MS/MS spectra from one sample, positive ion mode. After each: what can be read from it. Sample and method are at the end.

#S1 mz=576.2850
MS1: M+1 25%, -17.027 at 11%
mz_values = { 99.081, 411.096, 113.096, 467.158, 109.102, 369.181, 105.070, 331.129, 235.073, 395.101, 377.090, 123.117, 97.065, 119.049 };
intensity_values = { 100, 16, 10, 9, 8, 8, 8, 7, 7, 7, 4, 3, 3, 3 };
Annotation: Small ions: 113.096 C7H13O+, 109.102 C8H13+, 105.070 C8H9+, 99.081 C6H11O+. Retention 7.4 min. Energy setting: 30.

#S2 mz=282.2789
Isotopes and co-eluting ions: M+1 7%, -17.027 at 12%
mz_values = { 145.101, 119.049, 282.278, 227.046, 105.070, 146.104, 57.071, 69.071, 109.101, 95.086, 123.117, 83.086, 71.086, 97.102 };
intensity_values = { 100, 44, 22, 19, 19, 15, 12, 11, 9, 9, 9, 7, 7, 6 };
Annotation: Tentative composition C18H36NO+. Retention 7.4 min. Energy setting: 30.

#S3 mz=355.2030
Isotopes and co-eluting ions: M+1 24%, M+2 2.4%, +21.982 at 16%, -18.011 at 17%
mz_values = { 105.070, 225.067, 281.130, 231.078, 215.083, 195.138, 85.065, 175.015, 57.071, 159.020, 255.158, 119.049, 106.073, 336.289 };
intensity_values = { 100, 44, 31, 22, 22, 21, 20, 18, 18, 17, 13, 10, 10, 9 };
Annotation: Tentative composition C21H27N2O3+. Retention 7.4 min. Energy setting: 30.

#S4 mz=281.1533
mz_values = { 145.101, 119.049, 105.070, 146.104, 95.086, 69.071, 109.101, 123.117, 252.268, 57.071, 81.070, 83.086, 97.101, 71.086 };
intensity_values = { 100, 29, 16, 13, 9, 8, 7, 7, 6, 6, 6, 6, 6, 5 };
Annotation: Tentative composition C19H21O2+. The spectrum may be mixed. Retention 7.4 min. Energy setting: 30.

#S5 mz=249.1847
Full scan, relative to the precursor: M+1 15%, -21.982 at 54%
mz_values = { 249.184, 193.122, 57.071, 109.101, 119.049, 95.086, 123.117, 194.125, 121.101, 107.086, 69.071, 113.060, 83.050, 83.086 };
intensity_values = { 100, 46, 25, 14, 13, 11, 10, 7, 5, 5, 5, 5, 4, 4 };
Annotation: Precursor loses C4H8 to 193.122. Likely 3',5'-Bis(tert-butyl)-4'-hydroxyacetophenone, CC(=O)c1cc(C(C)(C)C)c(O)c(C(C)(C)C)c1 (C16H24O2, [M+H]+). Retention 7.4 min. Energy setting: 30.
Possible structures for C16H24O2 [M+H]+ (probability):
  3',5'-Bis(tert-butyl)-4'-hydroxyacetophenone, CC(=O)c1cc(C(C)(C)C)c(O)c(C(C)(C)C)c1: 0.76
  2,6-ditert-butyl-4-[(Z)-2-hydroxyethenyl]phenol, CC(C)(C)c1cc(C=CO)cc(C(C)(C)C)c1O: 0.05
  something else: 0.19

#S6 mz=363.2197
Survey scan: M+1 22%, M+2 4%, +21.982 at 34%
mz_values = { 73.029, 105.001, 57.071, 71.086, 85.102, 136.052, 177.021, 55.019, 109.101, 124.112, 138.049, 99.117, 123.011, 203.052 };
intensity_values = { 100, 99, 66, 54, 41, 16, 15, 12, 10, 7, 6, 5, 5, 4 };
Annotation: Tentative composition C18H35O5S+. Retention 7.4 min. Energy setting: 30.
Possible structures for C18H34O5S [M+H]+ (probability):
  CCCCCCCCCCCCOC(=O)CCS(=O)CCC(=O)O (in silico): 0.17
  something else: 0.83

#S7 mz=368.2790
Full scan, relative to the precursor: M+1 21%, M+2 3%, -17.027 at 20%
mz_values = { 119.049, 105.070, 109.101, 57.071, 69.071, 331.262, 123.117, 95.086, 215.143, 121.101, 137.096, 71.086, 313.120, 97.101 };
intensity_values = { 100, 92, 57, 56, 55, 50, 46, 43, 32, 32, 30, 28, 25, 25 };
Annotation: Tentative composition C21H38NO4+. Retention 7.5 min. Energy setting: 30.

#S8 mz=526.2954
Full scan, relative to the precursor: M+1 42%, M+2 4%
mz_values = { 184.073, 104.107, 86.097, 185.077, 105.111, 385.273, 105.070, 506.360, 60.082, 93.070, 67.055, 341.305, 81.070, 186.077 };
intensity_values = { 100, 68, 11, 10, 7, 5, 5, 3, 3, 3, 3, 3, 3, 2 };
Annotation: Small ions: 104.107 C5H14NO+, 86.097 C5H12N+. Possible markers: 104.107 (choline). Retention 7.5 min. Energy setting: 30.

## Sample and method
Organism or sample type: Cricetulus griseus
Mass spectrometer: Thermo Q Exactive Orbitrap
Sample metadata: material: Golgi membrane from CHO cells; extract: acidified chloroform/methanol (1:2); chromatography: Reversed phase; ACQUITY BEH C8 column (2.1 × 100 mm, 1.7 µm); Golgi membrane sample
Project: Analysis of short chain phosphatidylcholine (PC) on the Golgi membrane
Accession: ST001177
